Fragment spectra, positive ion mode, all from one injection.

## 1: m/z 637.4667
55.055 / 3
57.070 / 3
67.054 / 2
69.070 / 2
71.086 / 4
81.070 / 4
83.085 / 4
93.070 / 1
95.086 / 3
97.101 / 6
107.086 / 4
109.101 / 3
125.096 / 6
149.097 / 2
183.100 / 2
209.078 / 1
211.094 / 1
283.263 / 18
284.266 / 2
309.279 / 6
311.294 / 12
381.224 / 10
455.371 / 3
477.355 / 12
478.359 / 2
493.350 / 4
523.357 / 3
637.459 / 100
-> By mass alone: 109.101 C8H13+, 107.086 C8H11+, 97.101 C7H13+, 95.086 C7H11+, 93.070 C7H9+, 83.085 C6H11+, 81.070 C6H9+, 71.086 C5H11+, 69.070 C5H9+, 67.054 C5H7+, 57.070 C4H9+, 55.055 C4H7+. No confident formula. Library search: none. Eluted at 9.2 min.

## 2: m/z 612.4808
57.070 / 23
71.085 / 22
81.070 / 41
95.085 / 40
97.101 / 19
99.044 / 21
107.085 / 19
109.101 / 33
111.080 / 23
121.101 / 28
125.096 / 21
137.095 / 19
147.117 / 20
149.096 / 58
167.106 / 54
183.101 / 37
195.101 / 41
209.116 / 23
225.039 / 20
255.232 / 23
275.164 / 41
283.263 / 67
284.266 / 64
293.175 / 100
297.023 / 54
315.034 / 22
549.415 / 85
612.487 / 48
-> Ion C35H66NO7+, likely [M+NH4]+ of C35H62O7; structure open. (p = 0.77). Eluted at 9.3 min.
Assigned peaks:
  612.487 = C35H66NO7+ precursor
  549.415 = C33H57O6+ loss of C2H9NO
  293.175 = C17H25O4+
  283.263 = C18H35O2+
  275.164 = C17H23O3+
  255.232 = C16H31O2+
  225.039 = C10H9O6+
  209.116 = C12H17O3+
  195.101 = C11H15O3+
  183.101 = C10H15O3+
  167.106 = C10H15O2+
  149.096 = C10H13O+
  147.117 = C11H15+
  137.095 = C9H13O+
  111.080 = C7H11O+
  109.101 = C8H13+
  107.085 = C8H11+
  99.044 = C5H7O2+
  97.101 = C7H13+
  95.085 = C7H11+
  81.070 = C6H9+
  71.085 = C5H11+
  57.070 = C4H9+

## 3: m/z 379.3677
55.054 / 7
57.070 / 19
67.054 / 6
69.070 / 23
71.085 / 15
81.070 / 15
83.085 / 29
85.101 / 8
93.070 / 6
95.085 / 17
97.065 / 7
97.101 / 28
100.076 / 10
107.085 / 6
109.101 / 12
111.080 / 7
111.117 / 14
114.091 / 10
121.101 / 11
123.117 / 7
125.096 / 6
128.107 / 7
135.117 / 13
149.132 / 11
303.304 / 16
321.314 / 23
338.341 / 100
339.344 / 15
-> Ion formula probably C24H47N2O+. Another ion of the same compound would help confirm this. (p = 0.80). Eluted at 9.3 min.
Assigned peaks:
  338.341 = C22H44NO+ loss of C2H3N
  321.314 = C22H41O+ loss of C2H6N2
  303.304 = C22H39+ loss of C2H8N2O
  149.132 = C11H17+
  135.117 = C10H15+
  128.107 = C7H14NO+
  123.117 = C9H15+
  114.091 = C6H12NO+
  111.117 = C8H15+
  111.080 = C7H11O+
  109.101 = C8H13+
  107.085 = C8H11+
  100.076 = C5H10NO+
  97.101 = C7H13+
  97.065 = C6H9O+
  95.085 = C7H11+
  93.070 = C7H9+
  85.101 = C6H13+
  83.085 = C6H11+
  81.070 = C6H9+
  71.085 = C5H11+
  69.070 = C5H9+
  67.054 = C5H7+
  57.070 = C4H9+
  55.054 = C4H7+

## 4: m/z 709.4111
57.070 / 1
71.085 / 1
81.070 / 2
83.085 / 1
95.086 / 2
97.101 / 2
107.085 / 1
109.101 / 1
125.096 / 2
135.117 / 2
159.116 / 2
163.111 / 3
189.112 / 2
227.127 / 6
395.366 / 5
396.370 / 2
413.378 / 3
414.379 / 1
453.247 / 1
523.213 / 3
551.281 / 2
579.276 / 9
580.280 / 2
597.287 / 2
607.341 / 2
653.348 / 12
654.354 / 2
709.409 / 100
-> Losses from the precursor: C4H8 to 653.348. By mass alone: 163.111 C11H15O+, 159.116 C12H15+, 135.117 C10H15+, 109.101 C8H13+, 107.085 C8H11+, 97.101 C7H13+, 95.086 C7H11+, 83.085 C6H11+, 81.070 C6H9+, 71.085 C5H11+, 57.070 C4H9+. Candidate ion formulas, none certain: C33H61N2O14+ (86% of fragment height). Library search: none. Eluted at 9.3 min.

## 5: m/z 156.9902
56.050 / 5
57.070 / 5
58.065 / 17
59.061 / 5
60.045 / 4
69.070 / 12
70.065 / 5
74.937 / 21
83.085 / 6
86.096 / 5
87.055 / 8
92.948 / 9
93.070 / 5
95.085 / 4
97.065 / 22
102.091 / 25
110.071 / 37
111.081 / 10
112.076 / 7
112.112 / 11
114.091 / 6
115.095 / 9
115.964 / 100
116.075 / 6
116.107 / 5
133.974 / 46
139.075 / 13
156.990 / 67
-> Likely inorganic or metal-containing ion. This scan alone may not settle the call. (p = 0.78). Eluted at 9.3 min.

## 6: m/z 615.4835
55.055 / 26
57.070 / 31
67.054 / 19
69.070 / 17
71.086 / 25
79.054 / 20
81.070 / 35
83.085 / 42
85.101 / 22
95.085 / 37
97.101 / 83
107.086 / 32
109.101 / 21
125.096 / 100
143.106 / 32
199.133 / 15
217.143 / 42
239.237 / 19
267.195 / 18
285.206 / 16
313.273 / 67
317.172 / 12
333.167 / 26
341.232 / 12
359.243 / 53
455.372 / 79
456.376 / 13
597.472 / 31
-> Ion formula probably C35H67O8+. Eluted at 9.2 min.
Assigned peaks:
  597.472 = C35H65O7+ loss of H2O
  455.372 = C27H51O5+
  359.243 = C19H35O6+
  341.232 = C19H33O5+
  313.273 = C19H37O3+
  285.206 = C16H29O4+
  267.195 = C16H27O3+
  239.237 = C16H31O+
  217.143 = C11H21O4+
  199.133 = C11H19O3+
  143.106 = C8H15O2+
  109.101 = C8H13+
  107.086 = C8H11+
  97.101 = C7H13+
  95.085 = C7H11+
  85.101 = C6H13+
  83.085 = C6H11+
  81.070 = C6H9+
  79.054 = C6H7+
  71.086 = C5H11+
  69.070 = C5H9+
  67.054 = C5H7+
  57.070 = C4H9+
  55.055 = C4H7+

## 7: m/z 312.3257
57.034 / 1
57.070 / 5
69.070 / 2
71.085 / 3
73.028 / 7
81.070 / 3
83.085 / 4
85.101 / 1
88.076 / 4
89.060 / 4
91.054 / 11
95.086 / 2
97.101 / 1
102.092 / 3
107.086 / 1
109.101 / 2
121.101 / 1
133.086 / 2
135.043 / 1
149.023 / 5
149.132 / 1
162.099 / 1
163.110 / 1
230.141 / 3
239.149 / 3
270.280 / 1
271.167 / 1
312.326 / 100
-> Ion formula C20H42NO+; adduct and structure open. May be an in-source fragment. Eluted at 9.3 min.

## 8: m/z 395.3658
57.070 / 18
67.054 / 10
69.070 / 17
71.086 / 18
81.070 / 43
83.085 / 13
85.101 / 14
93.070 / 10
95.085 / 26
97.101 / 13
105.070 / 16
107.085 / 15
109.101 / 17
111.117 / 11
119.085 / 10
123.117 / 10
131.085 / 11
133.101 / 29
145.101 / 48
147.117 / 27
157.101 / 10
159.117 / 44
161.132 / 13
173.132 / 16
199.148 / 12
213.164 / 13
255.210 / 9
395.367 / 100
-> Ion C29H47+, likely [M+H-2H2O]+ of C29H50O2; structure open. Class: Steroids and steroid derivatives. (p = 0.86). Eluted at 9.3 min.
Assigned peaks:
  395.367 = C29H47+ precursor
  255.210 = C19H27+
  213.164 = C16H21+
  199.148 = C15H19+
  173.132 = C13H17+
  161.132 = C12H17+
  159.117 = C12H15+
  157.101 = C12H13+
  147.117 = C11H15+
  145.101 = C11H13+
  133.101 = C10H13+
  131.085 = C10H11+
  123.117 = C9H15+
  119.085 = C9H11+
  111.117 = C8H15+
  109.101 = C8H13+
  107.085 = C8H11+
  105.070 = C8H9+
  97.101 = C7H13+
  95.085 = C7H11+
  93.070 = C7H9+
  85.101 = C6H13+
  83.085 = C6H11+
  81.070 = C6H9+
  71.086 = C5H11+
  69.070 = C5H9+
  67.054 = C5H7+
  57.070 = C4H9+

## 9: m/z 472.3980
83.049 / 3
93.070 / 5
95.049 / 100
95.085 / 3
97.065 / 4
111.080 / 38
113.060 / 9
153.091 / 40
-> Candidate ion formulas, none certain: C27H54NO5+ (92% of fragment height). Under C27H54NO5+: main product ions: 153.091 C9H13O2+, 113.060 C6H9O2+, 111.080 C7H11O+, 95.049 C6H7O+, 93.070 C7H9+. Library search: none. Eluted at 9.2 min.

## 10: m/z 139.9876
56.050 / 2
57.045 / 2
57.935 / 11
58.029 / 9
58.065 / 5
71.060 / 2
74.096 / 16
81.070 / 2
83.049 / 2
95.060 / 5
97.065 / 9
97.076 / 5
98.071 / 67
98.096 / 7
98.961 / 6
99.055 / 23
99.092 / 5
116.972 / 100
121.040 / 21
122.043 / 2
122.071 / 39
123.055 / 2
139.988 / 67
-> No confident formula. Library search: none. Eluted at 9.2 min.

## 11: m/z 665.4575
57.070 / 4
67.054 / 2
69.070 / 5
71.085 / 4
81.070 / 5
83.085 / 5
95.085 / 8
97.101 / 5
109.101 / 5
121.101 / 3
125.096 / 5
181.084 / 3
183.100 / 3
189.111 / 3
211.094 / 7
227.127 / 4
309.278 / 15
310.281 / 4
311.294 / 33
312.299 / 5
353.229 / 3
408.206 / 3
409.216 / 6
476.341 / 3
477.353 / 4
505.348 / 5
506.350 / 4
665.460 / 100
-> Ion formula probably C36H66NaO9+. Eluted at 9.3 min.
Assigned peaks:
  665.460 = C36H66NaO9+ precursor
  505.348 = C28H50NaO6+
  477.353 = C27H50NaO5+
  353.229 = C18H34NaO5+
  311.294 = C20H39O2+
  309.278 = C20H37O2+
  227.127 = C12H19O4+
  211.094 = C9H16NaO4+
  189.111 = C9H17O4+
  181.084 = C8H14NaO3+
  109.101 = C8H13+
  97.101 = C7H13+
  95.085 = C7H11+
  83.085 = C6H11+
  81.070 = C6H9+
  71.085 = C5H11+
  69.070 = C5H9+
  67.054 = C5H7+
  57.070 = C4H9+

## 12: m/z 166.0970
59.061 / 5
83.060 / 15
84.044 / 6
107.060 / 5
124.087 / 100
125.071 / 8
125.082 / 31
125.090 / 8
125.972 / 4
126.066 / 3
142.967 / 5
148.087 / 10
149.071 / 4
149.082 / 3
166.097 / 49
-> Ion C8H12N3O+, likely [M+H]+ of C8H11N3O; structure open. (p = 0.89). Eluted at 9.3 min.
Ranked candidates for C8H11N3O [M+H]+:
  0.09 N-(2,5-dimethylpyrimidin-4-yl)acetamide, CC(=O)Nc1nc(C)ncc1C (in silico)
  0.04 CC(=O)Nc1cnc(C)nc1C (in silico)
  0.04 CC(=O)Nc1nc(C)cnc1C (in silico)
  0.83 not listed
Assigned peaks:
  166.097 = C8H12N3O+ precursor
  148.087 = C8H10N3+ loss of H2O
  125.071 = C6H9N2O+ loss of C2H3N
  124.087 = C6H10N3+ loss of C2H2O
  107.060 = C6H7N2+ loss of C2H5NO
  84.044 = C4H6NO+ loss of C4H6N2
  83.060 = C4H7N2+ loss of C4H5NO
  59.061 = C2H7N2+

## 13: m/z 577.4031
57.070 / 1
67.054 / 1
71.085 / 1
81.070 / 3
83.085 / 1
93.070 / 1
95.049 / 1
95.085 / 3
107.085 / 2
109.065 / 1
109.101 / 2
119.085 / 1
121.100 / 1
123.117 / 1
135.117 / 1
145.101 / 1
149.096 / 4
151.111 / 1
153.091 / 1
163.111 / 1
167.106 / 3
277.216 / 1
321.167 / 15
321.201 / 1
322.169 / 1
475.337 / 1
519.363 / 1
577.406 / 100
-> By mass alone: 163.111 C11H15O+, 151.111 C10H15O+, 149.096 C10H13O+, 109.101 C8H13+, 109.065 C7H9O+, 107.085 C8H11+, 95.085 C7H11+, 93.070 C7H9+, 83.085 C6H11+, 81.070 C6H9+, 71.085 C5H11+, 67.054 C5H7+, 57.070 C4H9+. No confident formula. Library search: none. Eluted at 9.3 min.

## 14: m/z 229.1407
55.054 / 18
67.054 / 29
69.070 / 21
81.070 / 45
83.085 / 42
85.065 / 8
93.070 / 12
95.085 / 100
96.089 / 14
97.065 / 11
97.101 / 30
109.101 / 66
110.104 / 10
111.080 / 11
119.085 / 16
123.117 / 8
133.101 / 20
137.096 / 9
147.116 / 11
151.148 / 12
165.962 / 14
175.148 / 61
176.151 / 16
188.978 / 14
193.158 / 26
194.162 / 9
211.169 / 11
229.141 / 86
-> No confident formula. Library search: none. Eluted at 9.3 min.

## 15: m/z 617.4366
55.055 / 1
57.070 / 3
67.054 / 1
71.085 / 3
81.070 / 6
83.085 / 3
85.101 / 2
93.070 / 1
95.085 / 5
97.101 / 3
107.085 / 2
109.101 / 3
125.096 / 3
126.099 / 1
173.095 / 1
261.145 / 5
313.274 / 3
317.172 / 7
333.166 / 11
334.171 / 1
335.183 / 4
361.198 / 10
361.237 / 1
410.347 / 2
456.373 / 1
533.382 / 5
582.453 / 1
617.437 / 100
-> By mass alone: 109.101 C8H13+, 107.085 C8H11+, 97.101 C7H13+, 95.085 C7H11+, 93.070 C7H9+, 85.101 C6H13+, 83.085 C6H11+, 81.070 C6H9+, 71.085 C5H11+, 67.054 C5H7+, 57.070 C4H9+, 55.055 C4H7+. No confident formula. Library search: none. Eluted at 9.3 min.

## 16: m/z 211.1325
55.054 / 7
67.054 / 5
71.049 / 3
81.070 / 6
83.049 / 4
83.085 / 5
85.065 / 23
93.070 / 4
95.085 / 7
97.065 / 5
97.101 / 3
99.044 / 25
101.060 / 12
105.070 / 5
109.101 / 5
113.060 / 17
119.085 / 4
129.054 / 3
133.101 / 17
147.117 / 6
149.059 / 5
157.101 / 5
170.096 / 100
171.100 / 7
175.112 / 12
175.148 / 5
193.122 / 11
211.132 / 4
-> Ion C12H19O3+, likely [M+H]+ of C12H18O3; structure open. (p = 0.82). Eluted at 9.2 min.
Assigned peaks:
  211.132 = C12H19O3+ precursor
  193.122 = C12H17O2+ loss of H2O
  175.112 = C12H15O+ loss of 2 H2O
  157.101 = C12H13+ loss of 3 H2O
  149.059 = C9H9O2+ loss of C3H10O
  147.117 = C11H15+ loss of CH2O2 + H2O
  133.101 = C10H13+ loss of C2H6O3
  119.085 = C9H11+ loss of C3H8O3
  113.060 = C6H9O2+ loss of C6H10O
  109.101 = C8H13+
  105.070 = C8H9+
  101.060 = C5H9O2+
  99.044 = C5H7O2+
  97.065 = C6H9O+
  95.085 = C7H11+
  93.070 = C7H9+
  85.065 = C5H9O+
  83.085 = C6H11+
  81.070 = C6H9+
  67.054 = C5H7+
  55.054 = C4H7+

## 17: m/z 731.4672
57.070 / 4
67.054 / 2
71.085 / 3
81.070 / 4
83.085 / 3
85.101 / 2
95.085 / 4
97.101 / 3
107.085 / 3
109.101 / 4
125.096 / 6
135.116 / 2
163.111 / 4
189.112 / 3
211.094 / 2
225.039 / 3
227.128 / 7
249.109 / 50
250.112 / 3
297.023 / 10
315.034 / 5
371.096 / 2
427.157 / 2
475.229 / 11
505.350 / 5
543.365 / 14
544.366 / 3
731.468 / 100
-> Ion formula probably C40H68NaO10+. Another ion of the same compound would help confirm this. (p = 0.67). Eluted at 9.3 min.
Assigned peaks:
  731.468 = C40H68NaO10+ precursor
  543.365 = C31H52NaO6+
  505.350 = C28H50NaO6+
  475.229 = C24H36NaO8+
  427.157 = C18H28NaO10+
  315.034 = C12H11O10+
  297.023 = C12H9O9+
  249.109 = C12H18NaO4+
  227.128 = C12H19O4+
  225.039 = C10H9O6+
  189.112 = C9H17O4+
  163.111 = C11H15O+
  109.101 = C8H13+
  107.085 = C8H11+
  97.101 = C7H13+
  95.085 = C7H11+
  85.101 = C6H13+
  83.085 = C6H11+
  81.070 = C6H9+
  71.085 = C5H11+
  67.054 = C5H7+
  57.070 = C4H9+

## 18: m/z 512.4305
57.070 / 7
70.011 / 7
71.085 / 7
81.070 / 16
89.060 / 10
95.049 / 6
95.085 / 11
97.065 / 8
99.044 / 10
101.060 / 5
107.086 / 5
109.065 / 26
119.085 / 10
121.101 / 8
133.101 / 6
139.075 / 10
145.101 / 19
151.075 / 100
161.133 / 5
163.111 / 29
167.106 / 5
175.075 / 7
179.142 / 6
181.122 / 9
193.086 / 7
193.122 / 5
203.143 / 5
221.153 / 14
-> Ion formula probably C30H58NO5+. This scan alone may not settle the call. (p = 0.76). Eluted at 9.3 min.
Assigned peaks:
  221.153 = C14H21O2+
  203.143 = C14H19O+
  193.122 = C12H17O2+
  193.086 = C11H13O3+
  181.122 = C11H17O2+
  179.142 = C12H19O+
  175.075 = C11H11O2+
  167.106 = C10H15O2+
  163.111 = C11H15O+
  161.133 = C12H17+
  151.075 = C9H11O2+
  145.101 = C11H13+
  139.075 = C8H11O2+
  133.101 = C10H13+
  119.085 = C9H11+
  109.065 = C7H9O+
  107.086 = C8H11+
  101.060 = C5H9O2+
  99.044 = C5H7O2+
  97.065 = C6H9O+
  95.085 = C7H11+
  95.049 = C6H7O+
  81.070 = C6H9+
  71.085 = C5H11+
  57.070 = C4H9+

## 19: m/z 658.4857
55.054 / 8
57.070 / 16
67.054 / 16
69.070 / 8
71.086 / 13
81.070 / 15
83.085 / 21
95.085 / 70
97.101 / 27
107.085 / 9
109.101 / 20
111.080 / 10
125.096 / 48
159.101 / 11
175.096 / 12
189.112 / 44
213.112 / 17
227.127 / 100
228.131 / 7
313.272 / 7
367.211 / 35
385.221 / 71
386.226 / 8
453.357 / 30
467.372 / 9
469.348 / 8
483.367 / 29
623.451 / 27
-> Ion formula probably C36H68NO9+. Eluted at 9.3 min.
Assigned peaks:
  623.451 = C36H63O8+ loss of H2O + NH3
  483.367 = C28H51O6+
  467.372 = C28H51O5+
  453.357 = C27H49O5+
  385.221 = C20H33O7+
  227.127 = C12H19O4+
  213.112 = C11H17O4+
  189.112 = C9H17O4+
  175.096 = C8H15O4+
  159.101 = C8H15O3+
  111.080 = C7H11O+
  109.101 = C8H13+
  107.085 = C8H11+
  97.101 = C7H13+
  95.085 = C7H11+
  83.085 = C6H11+
  81.070 = C6H9+
  71.086 = C5H11+
  69.070 = C5H9+
  67.054 = C5H7+
  57.070 = C4H9+
  55.054 = C4H7+

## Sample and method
Source given for the study: built environment
Acquired on: Q Exactive
Sample metadata: method: C18 positive ESI Q Exactive Plus; extract: 50% ethanol
Project: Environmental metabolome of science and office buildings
